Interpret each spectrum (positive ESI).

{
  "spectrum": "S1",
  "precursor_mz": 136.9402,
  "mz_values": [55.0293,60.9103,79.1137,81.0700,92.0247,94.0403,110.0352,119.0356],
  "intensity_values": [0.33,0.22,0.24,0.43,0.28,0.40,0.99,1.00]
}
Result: No confident match or formula. The spectrum may be mixed. Eluted at 294 s. Energy setting: 35.

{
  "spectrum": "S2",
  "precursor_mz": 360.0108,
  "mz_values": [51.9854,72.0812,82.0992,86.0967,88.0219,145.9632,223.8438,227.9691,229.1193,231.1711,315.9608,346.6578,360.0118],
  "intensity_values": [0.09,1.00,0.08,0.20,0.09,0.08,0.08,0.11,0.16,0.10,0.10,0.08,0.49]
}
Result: Mass differences fit C5H8O4 to 227.9691. Eluted at 296 s. Energy setting: 35.

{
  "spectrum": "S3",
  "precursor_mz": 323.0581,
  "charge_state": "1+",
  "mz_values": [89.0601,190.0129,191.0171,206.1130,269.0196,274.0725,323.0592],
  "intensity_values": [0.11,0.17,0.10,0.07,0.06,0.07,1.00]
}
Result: Likely inorganic or metal-containing ion. A better scan would help confirm this. Confidence 0.78. Eluted at 294 s. Energy setting: 35.

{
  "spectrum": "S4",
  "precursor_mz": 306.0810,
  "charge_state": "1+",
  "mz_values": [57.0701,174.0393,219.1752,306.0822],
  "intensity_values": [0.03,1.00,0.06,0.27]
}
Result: [M+Na]+ of C10H13N5O5; a weak lead is Guanosine, Nc1nc2c(ncn2C2OC(CO)C(O)C2O)c(=O)[nH]1 or something close to it. Confidence 0.56. Eluted at 296 s. Energy setting: 35.
Possible structures for C10H13N5O5 [M+Na]+ (probability): Guanosine, Nc1nc2c(ncn2C2OC(CO)C(O)C2O)c(=O)[nH]1 24% | 9-pentofuranosyl-9H-purin-6-amine 1-oxide, N=c1c2ncn(C3OC(CO)C(O)C3O)c2ncn1O 3% | none of these 73%
Peak formulas, by exact mass: 174.0393 C5H5N5NaO+ | 306.0822 precursor

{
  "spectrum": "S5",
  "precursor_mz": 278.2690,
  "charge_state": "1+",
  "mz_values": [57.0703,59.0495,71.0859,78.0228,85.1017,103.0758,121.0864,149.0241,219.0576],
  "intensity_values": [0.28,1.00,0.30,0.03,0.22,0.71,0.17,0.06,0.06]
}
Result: [M+NH4]+ of C15H32O3; a weak lead is 1-[2-(2-methoxyethoxy)ethoxy]decane, CCCCCCCCCCOCCOCCOC or something close to it. Likely class: Organooxygen compounds. Confidence 0.52. Eluted at 294 s. Energy setting: 35.
Possible structures for C15H32O3 [M+NH4]+ (probability): 1-[2-(2-methoxyethoxy)ethoxy]decane, CCCCCCCCCCOCCOCCOC 52% | 2-(1-decoxypropan-2-yloxy)ethanol, CCCCCCCCCCOCC(C)OCCO 4% | none of these 44%
Peak formulas, by exact mass: 57.0703 C4H9+ | 59.0495 C3H7O+ | 71.0859 C5H11+ | 85.1017 C6H13+ | 103.0758 C5H11O2+ | 121.0864 C5H13O3+

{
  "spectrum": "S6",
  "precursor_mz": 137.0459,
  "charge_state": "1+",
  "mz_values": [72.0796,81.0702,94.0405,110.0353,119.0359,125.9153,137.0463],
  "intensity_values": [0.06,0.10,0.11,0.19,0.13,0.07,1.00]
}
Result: Tentatively Hypoxanthine, Oc1ncnc2nc[nH]c12 (C5H4N4O, [M+H]+). Confidence 0.66. The spectrum may be mixed. Eluted at 296 s. Energy setting: 35.
Possible structures for C5H4N4O [M+H]+ (probability): Hypoxanthine, Oc1ncnc2nc[nH]c12 66% | Allopurinol, Oc1ncnc2n[nH]cc12 7% | none of these 27%
Peak formulas, by exact mass: 94.0405 C4H4N3+ | 110.0353 C4H4N3O+ | 119.0359 C5H3N4+ | 137.0463 precursor

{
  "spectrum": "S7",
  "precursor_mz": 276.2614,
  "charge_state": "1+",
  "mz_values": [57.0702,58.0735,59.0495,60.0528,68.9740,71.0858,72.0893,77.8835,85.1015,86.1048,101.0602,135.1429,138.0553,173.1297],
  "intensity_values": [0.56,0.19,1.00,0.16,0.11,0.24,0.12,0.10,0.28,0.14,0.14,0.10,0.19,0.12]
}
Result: C16H35O3+; most likely C16H34O3 as [M+H]+. No structure assigned. The selected precursor is its M+1 isotope peak. Confidence 0.92. Eluted at 294 s. Energy setting: 35.

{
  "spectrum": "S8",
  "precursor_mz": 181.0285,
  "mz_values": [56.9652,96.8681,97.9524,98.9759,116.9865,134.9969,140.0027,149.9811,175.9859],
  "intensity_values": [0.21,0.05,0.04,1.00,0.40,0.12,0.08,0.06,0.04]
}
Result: Likely inorganic or metal-containing ion. Confidence 0.80. Eluted at 293 s. Energy setting: 35.

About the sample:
Organism or sample type: Vibrio cholerae
MS platform: Thermo Fusion Orbitrap
Sample metadata: material: bacterial cells; strain: N16961 background; method: hilic pos; sample source: Bacterial origin; factor: mutanat
Study: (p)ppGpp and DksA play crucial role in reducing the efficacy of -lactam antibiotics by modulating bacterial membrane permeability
